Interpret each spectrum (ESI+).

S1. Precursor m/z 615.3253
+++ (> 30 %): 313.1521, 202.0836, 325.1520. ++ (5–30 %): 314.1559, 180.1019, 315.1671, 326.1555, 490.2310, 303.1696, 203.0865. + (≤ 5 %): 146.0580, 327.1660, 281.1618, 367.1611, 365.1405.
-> Tentatively Urobilinogen, CCC1=C(C)C(Cc2[nH]c(Cc3[nH]c(CC4NC(=O)C(C)=C4CC)c(C)c3CCC(=O)O)c(CCC(=O)O)c2C)NC1=O (C33H44N4O6, [M+Na]+). Likely class: Tetrapyrroles and derivatives. A better scan would help confirm this. Elutes at 5.4 min.
Structure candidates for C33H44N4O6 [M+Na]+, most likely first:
Urobilinogen, CCC1=C(C)C(Cc2[nH]c(Cc3[nH]c(CC4NC(=O)C(C)=C4CC)c(C)c3CCC(=O)O)c(CCC(=O)O)c2C)NC1=O 0.62
CCC1=C(C)C(Cc2[nH]c(Cc3[nH]c(CC4NC(=O)C(CC)=C4C)c(C)c3CCC(=O)O)c(CCC(=O)O)c2C)NC1=O 0.06
something else 0.32
Annotated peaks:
m/z 180.1019 C10H14NO2+

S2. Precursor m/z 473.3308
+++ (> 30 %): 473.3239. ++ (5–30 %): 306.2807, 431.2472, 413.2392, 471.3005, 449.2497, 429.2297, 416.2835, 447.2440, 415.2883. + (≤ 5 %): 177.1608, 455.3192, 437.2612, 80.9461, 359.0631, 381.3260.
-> Tentative composition C27H46NaO5+. A better scan would help confirm this. Elutes at 6.1 min.

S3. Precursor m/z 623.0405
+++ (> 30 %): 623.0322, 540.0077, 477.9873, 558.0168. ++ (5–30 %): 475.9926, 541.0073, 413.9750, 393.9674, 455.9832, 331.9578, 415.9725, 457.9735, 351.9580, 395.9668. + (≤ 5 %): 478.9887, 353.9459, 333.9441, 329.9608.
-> Reads as inorganic or metal-containing ion. Elutes at 9.5 min.

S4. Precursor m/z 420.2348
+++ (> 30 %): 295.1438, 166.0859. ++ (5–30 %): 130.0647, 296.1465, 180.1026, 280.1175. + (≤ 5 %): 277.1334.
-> Tentative composition C25H30N3O3+. Elutes at 5.0 min.
Annotated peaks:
m/z 180.1026 C10H14NO2+
m/z 166.0859 C9H12NO2+
m/z 130.0647 C9H8N+

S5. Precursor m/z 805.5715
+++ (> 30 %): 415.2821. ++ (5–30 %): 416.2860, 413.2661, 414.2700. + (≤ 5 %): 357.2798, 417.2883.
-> Tentative composition C48H78NaO8+. Likely class: Steroids and steroid derivatives. Elutes at 5.6 min.
Structure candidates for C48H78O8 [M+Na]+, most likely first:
CC(CCC(=O)OC1CCC2(C)C(C1)CC(O)C1C2CC(O)C2(C)C(C(C)CCC(=O)O)CCC12)C1CCC2C3CCC4CC(O)CCC4(C)C3CC(O)C12C 0.13
CC(CCC(=O)OC1CCC2(C)C(C1)CC(O)C1C2CC(O)C2(C)C(C(C)CCC(=O)O)CCC12)C1CCC2C3C(O)CC4CC(O)CCC4(C)C3CCC12C 0.11
something else 0.76
Annotated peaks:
m/z 357.2798 C24H37O2+

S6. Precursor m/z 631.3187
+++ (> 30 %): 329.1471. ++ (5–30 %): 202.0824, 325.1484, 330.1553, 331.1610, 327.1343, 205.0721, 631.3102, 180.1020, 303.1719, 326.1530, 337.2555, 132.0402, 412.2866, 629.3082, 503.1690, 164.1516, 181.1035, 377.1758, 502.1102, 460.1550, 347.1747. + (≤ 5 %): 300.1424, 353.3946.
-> Tentative composition C33H44N4NaO7+. Another ion of the same compound would help confirm this. Elutes at 4.5 min.
Annotated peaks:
m/z 181.1035 C6H14N4NaO+
m/z 180.1020 C10H14NO2+

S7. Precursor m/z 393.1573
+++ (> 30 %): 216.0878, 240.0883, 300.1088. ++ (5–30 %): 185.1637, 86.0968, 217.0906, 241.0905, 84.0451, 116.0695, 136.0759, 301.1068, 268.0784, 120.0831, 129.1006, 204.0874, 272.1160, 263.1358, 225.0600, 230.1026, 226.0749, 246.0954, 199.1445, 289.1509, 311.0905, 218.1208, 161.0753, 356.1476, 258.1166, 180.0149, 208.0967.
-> Ion C16H21N6O6+, likely [M+H]+ of C16H20N6O6; structure open. A better scan would help confirm this. Elutes at 2.8 min.
Structure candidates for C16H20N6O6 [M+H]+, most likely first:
COC(=O)NC(C(=O)OC)C(O)Cc1c(C)nc2n(C)c3nc[nH]c3c(=O)n12 0.47
something else 0.53
Annotated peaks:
m/z 311.0905 C14H11N6O3+ (C2H10O3 lost)
m/z 300.1088 C14H14N5O3+ (C2H7NO3 lost)
m/z 272.1160 C13H14N5O2+
m/z 258.1166 C9H16N5O4+
m/z 240.0883 C12H10N5O+
m/z 225.0600 C8H9N4O4+
m/z 208.0967 C11H14NO3+
m/z 136.0759 C8H10NO+
m/z 129.1006 C6H13N2O+
m/z 116.0695 C5H10NO2+
m/z 86.0968 C5H12N+
m/z 84.0451 C4H6NO+

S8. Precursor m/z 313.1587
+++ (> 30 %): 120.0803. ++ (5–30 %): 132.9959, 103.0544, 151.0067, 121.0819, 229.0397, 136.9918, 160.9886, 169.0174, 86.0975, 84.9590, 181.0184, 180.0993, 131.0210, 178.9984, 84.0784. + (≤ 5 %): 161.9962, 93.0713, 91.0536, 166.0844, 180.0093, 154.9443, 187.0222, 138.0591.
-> [M+H]+ of C18H20N2O3; probably Phe-Phe, NC(Cc1ccccc1)C(=O)NC(Cc1ccccc1)C(=O)O or a near isomer. Likely class: Carboxylic acids and derivatives. A better scan would help confirm this. Elutes at 3.2 min.
Structure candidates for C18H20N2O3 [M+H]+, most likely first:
Phe-Phe, NC(Cc1ccccc1)C(=O)NC(Cc1ccccc1)C(=O)O 0.82
something else 0.18
Annotated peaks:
m/z 180.0993 C10H14NO2+
m/z 120.0803 C8H10N+
m/z 103.0544 C8H7+
m/z 93.0713 C7H9+
m/z 91.0536 C7H7+
m/z 86.0975 C5H12N+

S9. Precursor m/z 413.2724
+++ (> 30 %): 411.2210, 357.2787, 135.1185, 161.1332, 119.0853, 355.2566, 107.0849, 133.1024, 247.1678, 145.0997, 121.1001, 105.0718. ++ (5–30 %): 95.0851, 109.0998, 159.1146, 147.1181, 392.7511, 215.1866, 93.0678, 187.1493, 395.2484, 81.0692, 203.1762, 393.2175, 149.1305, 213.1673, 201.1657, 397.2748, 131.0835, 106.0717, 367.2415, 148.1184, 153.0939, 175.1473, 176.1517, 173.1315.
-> Tentative composition C24H38NaO4+. Likely class: Steroids and steroid derivatives. Another ion of the same compound would help confirm this. Elutes at 5.6 min.
Annotated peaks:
m/z 355.2566 C22H36NaO2+ (C2H2O2 lost)
m/z 187.1493 C14H19+
m/z 175.1473 C13H19+
m/z 173.1315 C13H17+
m/z 161.1332 C12H17+
m/z 121.1001 C9H13+
m/z 119.0853 C9H11+
m/z 107.0849 C8H11+
m/z 95.0851 C7H11+
m/z 81.0692 C6H9+

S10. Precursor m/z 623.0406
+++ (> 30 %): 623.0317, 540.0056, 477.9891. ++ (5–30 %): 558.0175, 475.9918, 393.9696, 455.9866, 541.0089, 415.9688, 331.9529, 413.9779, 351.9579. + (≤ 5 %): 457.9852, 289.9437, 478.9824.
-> Reads as inorganic or metal-containing ion. A better scan would help confirm this. Elutes at 2.2 min.

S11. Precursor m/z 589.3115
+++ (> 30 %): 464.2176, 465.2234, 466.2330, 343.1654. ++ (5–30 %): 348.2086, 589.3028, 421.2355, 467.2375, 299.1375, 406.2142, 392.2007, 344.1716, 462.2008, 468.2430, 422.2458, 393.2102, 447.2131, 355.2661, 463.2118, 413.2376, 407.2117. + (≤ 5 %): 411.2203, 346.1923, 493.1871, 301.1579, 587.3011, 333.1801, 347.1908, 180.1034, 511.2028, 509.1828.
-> Ion C33H41N4O6+, likely [M+H]+ of C33H40N4O6; structure open. Likely class: Tetrapyrroles and derivatives. A better scan would help confirm this. Elutes at 4.6 min.
Structure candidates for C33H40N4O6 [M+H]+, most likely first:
CCC1=C(C)C(C=c2[nH]c(=Cc3[nH]c(CC4NC(=O)C(C)=C4CC)c(C)c3CCC(=O)O)c(CCC(=O)O)c2C)=NC1=O 0.38
something else 0.62
Annotated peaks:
m/z 465.2234 C28H33O6+
m/z 463.2118 C28H31O6+
m/z 447.2131 C28H31O5+
m/z 393.2102 C19H29N4O5+
m/z 301.1579 C22H21O+
m/z 299.1375 C17H19N2O3+

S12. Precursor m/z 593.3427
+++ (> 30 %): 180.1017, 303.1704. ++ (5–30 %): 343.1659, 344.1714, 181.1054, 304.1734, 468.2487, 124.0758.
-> Ion C33H45N4O6+, likely [M+H]+ of C33H44N4O6; structure open. A better scan would help confirm this. Elutes at 5.3 min.
Structure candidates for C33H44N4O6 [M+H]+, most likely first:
Urobilinogen, CCC1=C(C)C(Cc2[nH]c(Cc3[nH]c(CC4NC(=O)C(C)=C4CC)c(C)c3CCC(=O)O)c(CCC(=O)O)c2C)NC1=O 0.45
CCC1=C(C)C(Cc2[nH]c(Cc3[nH]c(CC4NC(=O)C(CC)=C4C)c(C)c3CCC(=O)O)c(CCC(=O)O)c2C)NC1=O 0.04
something else 0.51
Annotated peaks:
m/z 180.1017 C10H14NO2+
m/z 124.0758 C7H10NO+

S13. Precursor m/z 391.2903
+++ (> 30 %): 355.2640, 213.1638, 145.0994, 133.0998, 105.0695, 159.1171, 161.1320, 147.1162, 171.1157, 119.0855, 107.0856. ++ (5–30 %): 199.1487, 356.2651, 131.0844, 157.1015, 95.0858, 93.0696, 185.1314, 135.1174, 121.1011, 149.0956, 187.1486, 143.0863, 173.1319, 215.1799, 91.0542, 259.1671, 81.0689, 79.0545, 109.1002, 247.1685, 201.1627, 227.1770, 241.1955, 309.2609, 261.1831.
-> Tentative composition C24H39O4+. A better scan would help confirm this. Elutes at 5.2 min.
Structure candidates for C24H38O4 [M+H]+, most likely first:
CC(CCC(=O)O)C1CCC2C3CC(=O)C4CC(O)CCC4(C)C3CCC12C 0.08
3beta,7beta-Dihydroxychol-5-en-24-oic Acid, CC(CCC(=O)O)C1CCC2C3C(O)C=C4CC(O)CCC4(C)C3CCC12C 0.03
something else 0.89
Annotated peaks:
m/z 355.2640 C24H35O2+ (2 H2O lost)
m/z 261.1831 C17H25O2+
m/z 259.1671 C17H23O2+
m/z 247.1685 C16H23O2+
m/z 241.1955 C18H25+
m/z 227.1770 C17H23+
m/z 215.1799 C16H23+
m/z 213.1638 C16H21+
m/z 201.1627 C15H21+
m/z 199.1487 C15H19+
m/z 187.1486 C14H19+
m/z 185.1314 C14H17+
m/z 173.1319 C13H17+
m/z 171.1157 C13H15+
m/z 161.1320 C12H17+
m/z 159.1171 C12H15+
m/z 157.1015 C12H13+
m/z 149.0956 C10H13O+
m/z 147.1162 C11H15+
m/z 145.0994 C11H13+
m/z 143.0863 C11H11+
m/z 135.1174 C10H15+
m/z 133.0998 C10H13+
m/z 131.0844 C10H11+
m/z 121.1011 C9H13+
m/z 119.0855 C9H11+
m/z 109.1002 C8H13+
m/z 107.0856 C8H11+
m/z 105.0695 C8H9+
m/z 95.0858 C7H11+
m/z 93.0696 C7H9+
m/z 91.0542 C7H7+
m/z 81.0689 C6H9+
m/z 79.0545 C6H7+

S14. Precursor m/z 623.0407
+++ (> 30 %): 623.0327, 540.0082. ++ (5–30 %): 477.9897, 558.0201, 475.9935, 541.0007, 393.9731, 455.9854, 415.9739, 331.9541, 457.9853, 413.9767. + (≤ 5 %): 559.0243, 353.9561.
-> Reads as inorganic or metal-containing ion. A better scan would help confirm this. Elutes at 8.9 min.

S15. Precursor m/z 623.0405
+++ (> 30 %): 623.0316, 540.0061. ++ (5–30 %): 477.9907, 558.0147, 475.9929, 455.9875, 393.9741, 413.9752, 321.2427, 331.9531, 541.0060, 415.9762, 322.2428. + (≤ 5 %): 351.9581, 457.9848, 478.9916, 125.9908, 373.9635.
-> Reads as inorganic or metal-containing ion. A better scan would help confirm this. Elutes at 7.4 min.

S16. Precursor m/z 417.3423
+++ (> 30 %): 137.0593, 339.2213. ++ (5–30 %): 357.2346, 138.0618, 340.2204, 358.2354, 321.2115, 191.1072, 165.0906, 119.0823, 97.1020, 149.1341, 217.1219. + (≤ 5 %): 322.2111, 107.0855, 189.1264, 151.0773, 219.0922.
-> Ion C27H45O3+, likely [M+H]+ of C27H44O3; structure open. Some main peaks are unassigned, so the spectrum may be mixed. Elutes at 7.2 min.

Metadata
Organism: Homo sapiens
MS platform: maXis
Preparation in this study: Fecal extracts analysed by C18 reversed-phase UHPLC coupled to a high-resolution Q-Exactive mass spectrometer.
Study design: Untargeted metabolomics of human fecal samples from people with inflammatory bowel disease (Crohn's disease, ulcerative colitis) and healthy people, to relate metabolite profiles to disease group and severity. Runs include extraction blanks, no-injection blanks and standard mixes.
Material: feces
Clinical group: healthy
Study: IBD Severity Part 2 Human Samples
